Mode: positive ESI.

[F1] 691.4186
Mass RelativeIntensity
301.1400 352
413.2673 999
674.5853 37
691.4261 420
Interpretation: Ion C40H60NaO8+, likely [M+Na]+ of C40H60O8; structure open. RT = 8.0 min.
Peaks:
  301.1400 = C16H22NaO4+

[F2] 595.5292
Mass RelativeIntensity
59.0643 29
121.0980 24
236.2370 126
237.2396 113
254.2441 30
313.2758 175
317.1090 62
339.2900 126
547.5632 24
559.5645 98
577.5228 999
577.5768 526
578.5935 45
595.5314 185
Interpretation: Ion formula C37H71O5+; adduct and structure open. Another ion of the same compound would help confirm this. RT = 8.0 min

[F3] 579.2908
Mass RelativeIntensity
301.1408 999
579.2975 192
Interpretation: Ion formula probably C32H44NaO8+. RT = 8.1 min.
Peaks:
  301.1408 = C16H22NaO4+
  579.2975 = precursor

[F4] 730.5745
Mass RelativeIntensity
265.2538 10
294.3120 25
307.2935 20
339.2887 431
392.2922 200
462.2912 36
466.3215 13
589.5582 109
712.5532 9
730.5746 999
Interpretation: A weak lead: PE O-36:2, C41H80NO7P, [M+H]+. RT = 7.7 min.
Peaks:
  339.2887 = C21H39O3+
  730.5746 = precursor

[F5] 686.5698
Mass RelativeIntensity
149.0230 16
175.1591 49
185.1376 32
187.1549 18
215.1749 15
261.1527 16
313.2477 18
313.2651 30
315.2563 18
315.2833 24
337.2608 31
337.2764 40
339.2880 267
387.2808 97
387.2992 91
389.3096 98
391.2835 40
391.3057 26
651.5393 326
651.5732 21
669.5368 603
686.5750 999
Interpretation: Ion formula C43H76NO5+; adduct and structure open. A better scan would help confirm this. RT = 7.6 min

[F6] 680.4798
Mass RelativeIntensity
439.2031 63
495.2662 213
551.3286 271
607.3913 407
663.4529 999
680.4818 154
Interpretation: [M+NH4]+ of C42H63O4P, probably Tris(2,4-di-tert-butylphenyl)phosphate, CC(C)(C)c1ccc(OP(=O)(Oc2ccc(C(C)(C)C)cc2C(C)(C)C)Oc2ccc(C(C)(C)C)cc2C(C)(C)C)c(C(C)(C)C)c1. Class: Organic phosphoric acids and derivatives. RT = 7.5 min.
Ranked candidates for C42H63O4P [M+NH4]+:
  Tris(2,4-di-tert-butylphenyl)phosphate, CC(C)(C)c1ccc(OP(=O)(Oc2ccc(C(C)(C)C)cc2C(C)(C)C)Oc2ccc(C(C)(C)C)cc2C(C)(C)C)c(C(C)(C)C)c1 73%
  tris(3,5-ditert-butylphenyl) phosphate, CC(C)(C)c1cc(OP(=O)(Oc2cc(C(C)(C)C)cc(C(C)(C)C)c2)Oc2cc(C(C)(C)C)cc(C(C)(C)C)c2)cc(C(C)(C)C)c1 4%
  something else 23%
Peaks:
  439.2031 = C26H32O4P+
  495.2662 = C30H40O4P+
  551.3286 = C34H48O4P+
  607.3913 = C38H56O4P+ loss of C4H11N
  663.4529 = C42H64O4P+ loss of NH3
  680.4818 = precursor

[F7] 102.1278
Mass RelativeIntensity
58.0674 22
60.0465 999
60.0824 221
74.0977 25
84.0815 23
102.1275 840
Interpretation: Ion formula probably C6H16N+. Some main peaks are unassigned, so the spectrum may be mixed. RT = 8.0 min

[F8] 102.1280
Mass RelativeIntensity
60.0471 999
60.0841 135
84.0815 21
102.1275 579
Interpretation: Ion formula probably C6H16N+. RT = 7.6 min

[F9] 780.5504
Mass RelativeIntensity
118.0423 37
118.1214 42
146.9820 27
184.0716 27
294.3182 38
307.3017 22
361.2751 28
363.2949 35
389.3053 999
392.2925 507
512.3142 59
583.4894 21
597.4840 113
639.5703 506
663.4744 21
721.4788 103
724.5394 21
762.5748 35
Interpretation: Ion C44H79NO8P+, likely [M+H]+ of C44H78NO8P; structure open. RT = 7.6 min.
Peaks:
  389.3053 = C25H41O3+
  512.3142 = C27H47NO6P+
  639.5703 = C43H75O3+
  721.4788 = C41H70O8P+ loss of C3H9N

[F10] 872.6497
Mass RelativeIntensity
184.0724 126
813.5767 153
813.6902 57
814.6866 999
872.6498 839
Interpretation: Ion formula probably C50H92NNaO7P+. RT = 7.8 min

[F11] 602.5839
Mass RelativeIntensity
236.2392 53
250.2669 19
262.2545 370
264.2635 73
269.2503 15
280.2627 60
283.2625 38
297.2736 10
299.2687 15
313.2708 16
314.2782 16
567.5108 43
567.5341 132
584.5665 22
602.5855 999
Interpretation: Ion formula probably C40H76NO2+. A better scan would help confirm this. RT = 8.1 min

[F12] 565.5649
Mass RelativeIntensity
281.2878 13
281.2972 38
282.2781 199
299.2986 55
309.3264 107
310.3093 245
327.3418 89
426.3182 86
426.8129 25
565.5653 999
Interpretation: Ion formula probably C36H73N2O2+. The call may need more than this one scan. RT = 7.7 min.
Ranked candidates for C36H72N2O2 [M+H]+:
  N-[2-(hexadecanoylamino)ethyl]octadecanamide, CCCCCCCCCCCCCCCCCC(=O)NCCNC(=O)CCCCCCCCCCCCCCC 10%
  CCCCCCCCCCCCCCCC(=O)NCCN(CC)C(=O)CCCCCCCCCCCCCCC (in silico) 4%
  something else 86%
Peaks:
  282.2781 = C18H36NO+
  309.3264 = C20H41N2+
  310.3093 = C20H40NO+
  565.5653 = precursor

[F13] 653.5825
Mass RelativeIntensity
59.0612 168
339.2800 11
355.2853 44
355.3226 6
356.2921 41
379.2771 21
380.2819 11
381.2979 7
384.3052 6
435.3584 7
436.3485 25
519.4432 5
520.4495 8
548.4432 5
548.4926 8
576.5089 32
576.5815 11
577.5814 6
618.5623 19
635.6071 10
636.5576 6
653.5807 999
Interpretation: Tentative formulas, best first: C39H77N2O5+ (score 0.79, explains 66%). If C39H77N2O5+: peaks explained: 381.2979 C23H41O4+, 355.2853 C21H39O4+, 339.2800 C23H35N2+, 59.0612 C2H7N2+. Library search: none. RT = 8.0 min

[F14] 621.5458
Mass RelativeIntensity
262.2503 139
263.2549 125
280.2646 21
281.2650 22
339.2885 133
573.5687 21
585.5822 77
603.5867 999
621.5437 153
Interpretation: Ion formula probably C39H73O5+. Some main peaks are unassigned, so the spectrum may be mixed. RT = 8.1 min

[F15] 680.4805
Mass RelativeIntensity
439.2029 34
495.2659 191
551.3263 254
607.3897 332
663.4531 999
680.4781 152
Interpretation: [M+NH4]+ of C42H63O4P, probably Tris(2,4-di-tert-butylphenyl)phosphate, CC(C)(C)c1ccc(OP(=O)(Oc2ccc(C(C)(C)C)cc2C(C)(C)C)Oc2ccc(C(C)(C)C)cc2C(C)(C)C)c(C(C)(C)C)c1. Class: Organic phosphoric acids and derivatives. RT = 7.9 min.
Ranked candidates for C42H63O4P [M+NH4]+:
  Tris(2,4-di-tert-butylphenyl)phosphate, CC(C)(C)c1ccc(OP(=O)(Oc2ccc(C(C)(C)C)cc2C(C)(C)C)Oc2ccc(C(C)(C)C)cc2C(C)(C)C)c(C(C)(C)C)c1 73%
  tris(3,5-ditert-butylphenyl) phosphate, CC(C)(C)c1cc(OP(=O)(Oc2cc(C(C)(C)C)cc(C(C)(C)C)c2)Oc2cc(C(C)(C)C)cc(C(C)(C)C)c2)cc(C(C)(C)C)c1 4%
  something else 23%
Peaks:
  495.2659 = C30H40O4P+
  551.3263 = C34H48O4P+
  607.3897 = C38H56O4P+ loss of C4H11N
  663.4531 = C42H64O4P+ loss of NH3
  680.4781 = precursor

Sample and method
Method: reversed-phase LC-MS QTOF positive mode
Run type: pooled QC
Project: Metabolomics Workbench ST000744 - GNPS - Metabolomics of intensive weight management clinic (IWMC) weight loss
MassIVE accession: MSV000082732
